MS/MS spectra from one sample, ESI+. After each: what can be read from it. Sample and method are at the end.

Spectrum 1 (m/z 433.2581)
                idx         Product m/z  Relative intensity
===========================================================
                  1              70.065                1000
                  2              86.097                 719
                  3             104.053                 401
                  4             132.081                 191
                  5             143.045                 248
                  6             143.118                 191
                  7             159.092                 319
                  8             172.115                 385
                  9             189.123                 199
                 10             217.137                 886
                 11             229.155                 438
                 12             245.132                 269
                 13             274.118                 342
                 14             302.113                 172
Fragments with one fitting formula: 159.092 C10H11N2+, 143.045 C5H7N2O3+, 132.081 C9H10N+, 86.097 C5H12N+, 70.065 C4H8N+. Formula: undetermined. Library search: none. It comes off at 159 s.

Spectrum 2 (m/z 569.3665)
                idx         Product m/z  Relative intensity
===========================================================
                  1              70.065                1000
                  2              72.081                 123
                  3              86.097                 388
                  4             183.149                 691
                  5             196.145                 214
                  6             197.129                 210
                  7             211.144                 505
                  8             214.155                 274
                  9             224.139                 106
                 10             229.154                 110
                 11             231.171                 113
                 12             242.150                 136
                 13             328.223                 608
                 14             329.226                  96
C27H49N6O7+; most likely C27H48N6O7 as [M+H]+. No structure assigned. It comes off at 165 s.
Peaks:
70.065 C4H8N+
72.081 C4H10N+
86.097 C5H12N+
183.149 C10H19N2O+
196.145 C10H18N3O+
197.129 C10H17N2O2+
211.144 C11H19N2O2+
214.155 C10H20N3O2+
224.139 C11H18N3O2+
229.154 C11H21N2O3+
231.171 C11H23N2O3+
242.150 C11H20N3O3+
328.223 C16H30N3O4+

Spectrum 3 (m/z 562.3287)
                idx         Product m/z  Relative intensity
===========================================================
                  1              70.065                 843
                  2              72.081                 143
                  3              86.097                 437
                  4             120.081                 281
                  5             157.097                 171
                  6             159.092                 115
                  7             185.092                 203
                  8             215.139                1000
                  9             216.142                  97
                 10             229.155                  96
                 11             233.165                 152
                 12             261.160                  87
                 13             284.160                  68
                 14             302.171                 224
Fragments with one fitting formula: 159.092 C10H11N2+, 86.097 C5H12N+, 72.081 C4H10N+, 70.065 C4H8N+. Formula: undetermined. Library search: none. It comes off at 156 s.

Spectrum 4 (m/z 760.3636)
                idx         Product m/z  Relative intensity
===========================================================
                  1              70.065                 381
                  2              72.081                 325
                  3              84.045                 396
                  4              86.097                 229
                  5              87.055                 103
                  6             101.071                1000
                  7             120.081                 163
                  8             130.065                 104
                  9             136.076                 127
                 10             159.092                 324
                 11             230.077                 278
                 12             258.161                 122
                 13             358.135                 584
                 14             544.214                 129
C34H50N9O11+; most likely C34H49N9O11 as [M+H]+. No structure assigned. Likely class: Polypeptides. This scan alone may not settle the call. It comes off at 157 s.
Possible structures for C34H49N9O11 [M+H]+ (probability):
CC(C)C(NC(=O)C(NC(=O)C(Cc1c[nH]c2ccccc12)NC(=O)C(CCC(N)=O)NC(=O)C(CC(=O)O)NC(=O)C(N)CC(N)=O)C(C)C)C(=O)O (in silico), p=0.16
other, p=0.84
Peaks:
70.065 C4H8N+
72.081 C4H10N+
84.045 C4H6NO+
86.097 C5H12N+
87.055 C3H7N2O+
101.071 C4H9N2O+
130.065 C9H8N+
136.076 C8H10NO+
159.092 C10H11N2+
258.161 C15H20N3O+

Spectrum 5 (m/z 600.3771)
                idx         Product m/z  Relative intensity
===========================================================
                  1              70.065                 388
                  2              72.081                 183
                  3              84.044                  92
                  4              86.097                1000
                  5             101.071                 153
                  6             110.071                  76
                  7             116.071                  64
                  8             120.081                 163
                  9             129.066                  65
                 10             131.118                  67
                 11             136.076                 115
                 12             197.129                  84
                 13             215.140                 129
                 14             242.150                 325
Fragments with one fitting formula: 129.066 C5H9N2O2+, 116.071 C5H10NO2+, 101.071 C4H9N2O+, 86.097 C5H12N+, 84.044 C4H6NO+, 72.081 C4H10N+, 70.065 C4H8N+. Formula: undetermined. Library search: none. It comes off at 157 s.

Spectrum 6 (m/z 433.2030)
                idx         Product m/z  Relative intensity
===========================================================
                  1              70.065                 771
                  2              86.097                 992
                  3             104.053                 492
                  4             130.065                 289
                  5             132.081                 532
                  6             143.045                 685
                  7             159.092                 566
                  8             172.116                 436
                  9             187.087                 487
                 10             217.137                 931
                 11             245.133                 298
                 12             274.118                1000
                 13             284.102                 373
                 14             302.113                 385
Fragments with one fitting formula: 159.092 C10H11N2+, 143.045 C5H7N2O3+, 132.081 C9H10N+, 130.065 C9H8N+, 86.097 C5H12N+, 70.065 C4H8N+. Formula: undetermined. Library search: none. It comes off at 158 s.

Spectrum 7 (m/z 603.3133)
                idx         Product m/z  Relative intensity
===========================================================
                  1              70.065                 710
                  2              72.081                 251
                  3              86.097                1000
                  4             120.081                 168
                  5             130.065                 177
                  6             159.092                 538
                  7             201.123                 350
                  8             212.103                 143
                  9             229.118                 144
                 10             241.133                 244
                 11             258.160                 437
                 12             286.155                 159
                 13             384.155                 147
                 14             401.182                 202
C29H43N6O8+; most likely C29H42N6O8 as [M+H]+. No structure assigned. It comes off at 157 s.
Peaks:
70.065 C4H8N+
72.081 C4H10N+
86.097 C5H12N+
130.065 C9H8N+
159.092 C10H11N2+
201.123 C9H17N2O3+
212.103 C9H14N3O3+
241.133 C15H17N2O+
258.160 C15H20N3O+
286.155 C16H20N3O2+
384.155 C20H22N3O5+
401.182 C20H25N4O5+

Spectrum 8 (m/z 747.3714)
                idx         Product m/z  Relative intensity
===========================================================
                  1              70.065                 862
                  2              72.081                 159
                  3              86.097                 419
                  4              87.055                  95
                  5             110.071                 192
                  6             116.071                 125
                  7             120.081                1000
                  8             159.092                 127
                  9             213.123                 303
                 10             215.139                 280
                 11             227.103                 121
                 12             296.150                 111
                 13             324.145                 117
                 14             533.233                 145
Fragments with one fitting formula: 159.092 C10H11N2+, 116.071 C5H10NO2+, 87.055 C3H7N2O+, 86.097 C5H12N+, 72.081 C4H10N+, 70.065 C4H8N+. Formula: undetermined. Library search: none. It comes off at 163 s.

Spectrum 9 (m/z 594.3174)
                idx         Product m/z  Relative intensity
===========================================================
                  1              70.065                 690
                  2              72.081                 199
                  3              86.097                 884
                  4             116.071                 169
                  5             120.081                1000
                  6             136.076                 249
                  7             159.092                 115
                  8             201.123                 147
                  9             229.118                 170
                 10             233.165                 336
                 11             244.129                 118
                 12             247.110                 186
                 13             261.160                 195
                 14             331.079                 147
Fragments with one fitting formula: 159.092 C10H11N2+, 136.076 C8H10NO+, 116.071 C5H10NO2+, 86.097 C5H12N+, 72.081 C4H10N+, 70.065 C4H8N+. Formula: undetermined. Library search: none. It comes off at 159 s.

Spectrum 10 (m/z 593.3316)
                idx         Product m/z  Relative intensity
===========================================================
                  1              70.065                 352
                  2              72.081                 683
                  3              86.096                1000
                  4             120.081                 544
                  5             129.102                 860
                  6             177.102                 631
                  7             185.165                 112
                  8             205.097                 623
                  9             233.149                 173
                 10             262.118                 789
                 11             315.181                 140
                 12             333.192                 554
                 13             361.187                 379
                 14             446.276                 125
Fragments with one fitting formula: 86.096 C5H12N+, 72.081 C4H10N+, 70.065 C4H8N+. Formula: undetermined. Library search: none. It comes off at 154 s.

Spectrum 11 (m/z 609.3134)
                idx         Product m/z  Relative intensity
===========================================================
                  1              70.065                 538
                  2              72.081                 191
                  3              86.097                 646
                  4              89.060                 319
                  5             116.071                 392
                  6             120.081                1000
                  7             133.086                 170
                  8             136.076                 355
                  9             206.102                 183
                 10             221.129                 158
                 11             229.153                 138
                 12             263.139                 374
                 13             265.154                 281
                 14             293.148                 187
C29H45N4O10+; most likely C29H44N4O10 as [M+H]+. No structure assigned. This scan alone may not settle the call. It comes off at 153 s.
Peaks:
70.065 C4H8N+
72.081 C4H10N+
86.097 C5H12N+
89.060 C4H9O2+
116.071 C5H10NO2+
133.086 C6H13O3+
136.076 C8H10NO+
206.102 C8H16NO5+
221.129 C12H17N2O2+
229.153 C11H21N2O3+
263.139 C14H19N2O3+
265.154 C14H21N2O3+
293.148 C15H21N2O4+

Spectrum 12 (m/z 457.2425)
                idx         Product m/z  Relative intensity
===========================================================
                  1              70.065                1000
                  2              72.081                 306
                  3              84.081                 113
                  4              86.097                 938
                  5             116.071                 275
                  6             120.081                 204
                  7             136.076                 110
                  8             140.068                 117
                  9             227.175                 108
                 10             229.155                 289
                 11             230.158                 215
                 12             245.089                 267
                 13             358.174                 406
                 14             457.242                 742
C22H34N4NaO5+; most likely C22H34N4O5 as [M+Na]+. No structure assigned. Another ion of the same compound would help confirm this. It comes off at 164 s.
Peaks:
70.065 C4H8N+
72.081 C4H10N+
84.081 C5H10N+
86.097 C5H12N+
116.071 C5H10NO2+
136.076 C8H10NO+
140.068 C5H11NNaO2+
227.175 C12H23N2O2+
229.155 C11H21N2O3+
358.174 C17H25N3NaO4+ (C5H9NO lost)
457.242 precursor

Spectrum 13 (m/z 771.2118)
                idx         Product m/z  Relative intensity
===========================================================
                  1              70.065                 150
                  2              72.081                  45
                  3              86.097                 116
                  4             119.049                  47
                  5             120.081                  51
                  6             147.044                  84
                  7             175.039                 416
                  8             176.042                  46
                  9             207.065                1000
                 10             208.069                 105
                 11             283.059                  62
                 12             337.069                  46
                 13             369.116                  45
Fragments with one fitting formula: 86.097 C5H12N+, 70.065 C4H8N+. Formula: undetermined. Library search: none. It comes off at 156 s.

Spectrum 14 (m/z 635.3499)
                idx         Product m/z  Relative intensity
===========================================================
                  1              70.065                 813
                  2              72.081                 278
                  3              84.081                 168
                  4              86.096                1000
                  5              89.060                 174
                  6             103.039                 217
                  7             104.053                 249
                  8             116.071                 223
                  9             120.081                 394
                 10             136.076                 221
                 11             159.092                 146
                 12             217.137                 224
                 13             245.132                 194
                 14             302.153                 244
Fragments with one fitting formula: 159.092 C10H11N2+, 136.076 C8H10NO+, 116.071 C5H10NO2+, 103.039 C4H7O3+, 89.060 C4H9O2+, 86.096 C5H12N+, 84.081 C5H10N+, 72.081 C4H10N+, 70.065 C4H8N+. Formula: undetermined. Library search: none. It comes off at 156 s.

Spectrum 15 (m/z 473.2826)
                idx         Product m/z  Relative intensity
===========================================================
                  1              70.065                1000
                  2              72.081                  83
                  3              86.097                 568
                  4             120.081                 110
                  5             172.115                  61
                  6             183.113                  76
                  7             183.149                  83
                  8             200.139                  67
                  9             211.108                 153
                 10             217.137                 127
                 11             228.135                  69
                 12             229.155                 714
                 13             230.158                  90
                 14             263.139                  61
Fragments with one fitting formula: 86.097 C5H12N+, 72.081 C4H10N+, 70.065 C4H8N+. Tentative formulas, best first: C27H41N2O3S+, score 0.23. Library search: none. It comes off at 160 s.

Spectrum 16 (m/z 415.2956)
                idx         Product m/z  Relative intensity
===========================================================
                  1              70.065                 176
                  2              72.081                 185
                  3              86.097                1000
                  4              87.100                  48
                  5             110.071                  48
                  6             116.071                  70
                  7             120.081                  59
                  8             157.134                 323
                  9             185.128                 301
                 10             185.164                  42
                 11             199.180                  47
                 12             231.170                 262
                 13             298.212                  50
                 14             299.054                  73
Fragments with one fitting formula: 116.071 C5H10NO2+, 86.097 C5H12N+, 72.081 C4H10N+, 70.065 C4H8N+. Tentative formulas, best first: C25H39N2O3+, score 0.43. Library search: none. It comes off at 156 s.

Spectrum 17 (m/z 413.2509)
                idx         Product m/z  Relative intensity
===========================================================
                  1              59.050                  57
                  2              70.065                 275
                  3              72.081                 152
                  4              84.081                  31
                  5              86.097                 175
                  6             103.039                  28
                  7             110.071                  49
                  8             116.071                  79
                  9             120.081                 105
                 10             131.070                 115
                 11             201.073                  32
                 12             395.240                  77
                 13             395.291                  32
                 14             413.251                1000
Mass differences fit H2O to 395.240. Fragments with one fitting formula: 116.071 C5H10NO2+, 103.039 C4H7O3+, 86.097 C5H12N+, 84.081 C5H10N+, 72.081 C4H10N+, 70.065 C4H8N+, 59.050 C3H7O+. Formula: undetermined. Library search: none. It comes off at 160 s.

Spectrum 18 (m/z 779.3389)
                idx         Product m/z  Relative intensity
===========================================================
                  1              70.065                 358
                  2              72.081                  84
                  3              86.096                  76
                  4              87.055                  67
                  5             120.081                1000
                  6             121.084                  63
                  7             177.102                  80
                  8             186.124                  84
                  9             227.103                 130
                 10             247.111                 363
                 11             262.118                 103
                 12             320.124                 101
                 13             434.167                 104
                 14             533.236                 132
Best ion formula, uncertain: C34H51N8O11S+. It comes off at 163 s.
Peaks:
70.065 C4H8N+
72.081 C4H10N+
86.096 C5H12N+
87.055 C3H7N2O+
177.102 C10H13N2O+
186.124 C8H16N3O2+
262.118 C13H16N3O3+

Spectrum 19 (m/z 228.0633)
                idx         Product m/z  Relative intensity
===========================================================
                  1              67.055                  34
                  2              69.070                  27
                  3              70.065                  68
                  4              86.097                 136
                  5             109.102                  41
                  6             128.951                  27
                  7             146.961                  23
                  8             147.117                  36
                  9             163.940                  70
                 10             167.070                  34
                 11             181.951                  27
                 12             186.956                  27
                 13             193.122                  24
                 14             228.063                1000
Likely iron adduct ion: FeC4H18N3O4+. This scan alone may not settle the call. It comes off at 162 s.

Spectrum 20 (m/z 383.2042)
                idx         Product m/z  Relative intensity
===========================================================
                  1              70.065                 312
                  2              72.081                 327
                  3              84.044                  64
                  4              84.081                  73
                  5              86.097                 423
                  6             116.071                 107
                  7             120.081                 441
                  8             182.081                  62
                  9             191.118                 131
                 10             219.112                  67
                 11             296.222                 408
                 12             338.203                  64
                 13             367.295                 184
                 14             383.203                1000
Fragments with one fitting formula: 116.071 C5H10NO2+, 86.097 C5H12N+, 84.081 C5H10N+, 84.044 C4H6NO+, 72.081 C4H10N+, 70.065 C4H8N+. Formula: undetermined. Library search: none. It comes off at 161 s.

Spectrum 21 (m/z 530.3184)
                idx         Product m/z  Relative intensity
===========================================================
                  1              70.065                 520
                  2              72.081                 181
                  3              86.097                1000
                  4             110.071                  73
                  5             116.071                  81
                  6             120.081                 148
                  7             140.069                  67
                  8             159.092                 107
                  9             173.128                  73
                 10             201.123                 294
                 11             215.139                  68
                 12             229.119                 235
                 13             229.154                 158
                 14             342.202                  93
C24H44N5O8+; most likely C24H43N5O8 as [M+H]+. No structure assigned. This scan alone may not settle the call. It comes off at 164 s.
Peaks:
70.065 C4H8N+
72.081 C4H10N+
86.097 C5H12N+
110.071 C5H8N3+
116.071 C5H10NO2+
159.092 C10H11N2+
173.128 C8H17N2O2+
201.123 C9H17N2O3+
215.139 C10H19N2O3+
229.119 C10H17N2O4+
229.154 C11H21N2O3+
342.202 C16H28N3O5+ (C8H16N2O3 lost)

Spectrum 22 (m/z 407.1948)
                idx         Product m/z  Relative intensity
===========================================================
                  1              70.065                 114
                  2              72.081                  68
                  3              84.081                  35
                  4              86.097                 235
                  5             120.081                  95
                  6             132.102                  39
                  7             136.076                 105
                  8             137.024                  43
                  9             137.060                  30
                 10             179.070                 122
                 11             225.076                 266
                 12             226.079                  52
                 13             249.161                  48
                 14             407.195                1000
Best ion formula, uncertain: C22H28N2NaO4+. Another ion of the same compound would help confirm this. It comes off at 163 s.
Peaks:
70.065 C4H8N+
72.081 C4H10N+
84.081 C5H10N+
86.097 C5H12N+
132.102 C6H14NO2+
136.076 C8H10NO+
137.024 C7H5O3+
137.060 C8H9O2+
179.070 C10H11O3+
225.076 C12H12NNaO2+•
407.195 precursor

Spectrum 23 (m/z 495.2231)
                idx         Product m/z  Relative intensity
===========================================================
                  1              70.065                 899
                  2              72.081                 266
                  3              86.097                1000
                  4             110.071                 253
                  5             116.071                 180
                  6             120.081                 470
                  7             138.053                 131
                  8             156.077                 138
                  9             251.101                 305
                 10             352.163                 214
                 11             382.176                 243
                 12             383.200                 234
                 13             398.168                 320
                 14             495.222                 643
C24H32N4NaO6+; most likely C24H32N4O6 as [M+Na]+. No structure assigned. It comes off at 160 s.
Possible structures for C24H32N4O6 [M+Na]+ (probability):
CC(=O)NC(C)C(=O)N1CCCC1C(=O)NC(Cc1ccccc1)C(=O)N1CCCC1C(=O)O (in silico), p=0.12
other, p=0.88
Peaks:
70.065 C4H8N+
72.081 C4H10N+
86.097 C5H12N+
110.071 C5H8N3+
116.071 C5H10NO2+
138.053 C5H9NNaO2+
156.077 C6H10N3O2+
251.101 C10H16N2NaO4+
352.163 C18H23N3NaO3+ (C6H9NO3 lost)
398.168 C19H25N3NaO5+ (C5H7NO lost)
495.222 precursor

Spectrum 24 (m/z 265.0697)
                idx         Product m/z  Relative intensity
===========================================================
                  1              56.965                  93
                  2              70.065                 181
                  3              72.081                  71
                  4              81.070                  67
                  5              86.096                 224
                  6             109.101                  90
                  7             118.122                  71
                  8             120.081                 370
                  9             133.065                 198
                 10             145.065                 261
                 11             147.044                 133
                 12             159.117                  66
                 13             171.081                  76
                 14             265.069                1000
Best ion formula, uncertain: C12H10N4NaO2+. Another ion of the same compound would help confirm this. It comes off at 162 s.

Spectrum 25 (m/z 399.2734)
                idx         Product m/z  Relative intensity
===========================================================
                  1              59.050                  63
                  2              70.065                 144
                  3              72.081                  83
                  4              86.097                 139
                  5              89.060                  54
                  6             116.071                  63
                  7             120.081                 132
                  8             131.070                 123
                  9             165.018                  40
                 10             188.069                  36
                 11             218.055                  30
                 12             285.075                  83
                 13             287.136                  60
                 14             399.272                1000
Fragments with one fitting formula: 116.071 C5H10NO2+, 89.060 C4H9O2+, 86.097 C5H12N+, 72.081 C4H10N+, 70.065 C4H8N+, 59.050 C3H7O+. Formula: undetermined. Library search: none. It comes off at 160 s.

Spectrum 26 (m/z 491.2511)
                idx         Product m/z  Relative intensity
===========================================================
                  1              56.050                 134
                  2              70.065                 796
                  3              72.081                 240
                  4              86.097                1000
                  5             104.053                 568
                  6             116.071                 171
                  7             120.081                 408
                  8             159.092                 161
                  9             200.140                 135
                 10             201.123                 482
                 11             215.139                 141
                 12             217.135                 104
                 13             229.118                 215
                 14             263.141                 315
Best ion formula, uncertain: C24H35N4O7+. It comes off at 159 s.
Peaks:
56.050 C3H6N+
70.065 C4H8N+
72.081 C4H10N+
86.097 C5H12N+
116.071 C5H10NO2+
159.092 C10H11N2+
201.123 C9H17N2O3+
215.139 C10H19N2O3+
229.118 C10H17N2O4+
263.141 C17H17N3+•

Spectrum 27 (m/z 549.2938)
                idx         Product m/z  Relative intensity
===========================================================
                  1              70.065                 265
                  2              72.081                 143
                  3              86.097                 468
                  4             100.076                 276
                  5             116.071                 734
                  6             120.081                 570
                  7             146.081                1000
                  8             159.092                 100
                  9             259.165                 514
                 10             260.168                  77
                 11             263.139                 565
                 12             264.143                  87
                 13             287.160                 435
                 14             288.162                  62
C27H41N4O8+; most likely C27H40N4O8 as [M+H]+. No structure assigned. It comes off at 158 s.
Peaks:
70.065 C4H8N+
72.081 C4H10N+
86.097 C5H12N+
100.076 C5H10NO+
116.071 C5H10NO2+
146.081 C6H12NO3+
159.092 C10H11N2+
259.165 C12H23N2O4+
263.139 C14H19N2O3+
287.160 C13H23N2O5+

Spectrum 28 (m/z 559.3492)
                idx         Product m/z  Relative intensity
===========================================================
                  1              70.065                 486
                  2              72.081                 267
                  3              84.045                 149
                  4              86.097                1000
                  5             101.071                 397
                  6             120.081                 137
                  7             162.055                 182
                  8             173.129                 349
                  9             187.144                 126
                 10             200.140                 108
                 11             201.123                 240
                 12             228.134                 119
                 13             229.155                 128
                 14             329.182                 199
Fragments with one fitting formula: 101.071 C4H9N2O+, 86.097 C5H12N+, 84.045 C4H6NO+, 72.081 C4H10N+, 70.065 C4H8N+. Tentative formulas, best first: C30H47N4O6+, score 0.09. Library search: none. It comes off at 154 s.

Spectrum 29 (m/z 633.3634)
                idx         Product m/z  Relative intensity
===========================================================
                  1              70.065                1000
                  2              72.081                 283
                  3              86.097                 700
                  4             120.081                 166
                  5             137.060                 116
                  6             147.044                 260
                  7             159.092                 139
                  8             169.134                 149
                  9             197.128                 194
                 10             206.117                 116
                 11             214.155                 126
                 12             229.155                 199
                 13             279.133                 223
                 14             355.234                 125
Best ion formula, uncertain: C31H49N6O8+. This scan alone may not settle the call. It comes off at 163 s.
Possible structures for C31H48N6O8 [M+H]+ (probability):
CC(C)C(NC(=O)C(NC(=O)C(NC(=O)C1CCCN1C(=O)C(Cc1ccc(O)cc1)NC(=O)CN)C(C)C)C(C)C)C(=O)O (in silico), p=0.14
other, p=0.86
Peaks:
70.065 C4H8N+
72.081 C4H10N+
86.097 C5H12N+
137.060 C8H9O2+
147.044 C9H7O2+
159.092 C10H11N2+
169.134 C9H17N2O+
197.128 C10H17N2O2+
206.117 C12H16NO2+
214.155 C10H20N3O2+
229.155 C11H21N2O3+

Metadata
Source: Mus musculus
Instrument: Q Exactive
Study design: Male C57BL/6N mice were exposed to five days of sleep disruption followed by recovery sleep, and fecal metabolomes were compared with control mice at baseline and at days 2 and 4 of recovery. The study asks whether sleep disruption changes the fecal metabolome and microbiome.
Strain: C57BL/6N
Material: feces
Method: C18 UHPLC, Q Exactive, positive mode
Data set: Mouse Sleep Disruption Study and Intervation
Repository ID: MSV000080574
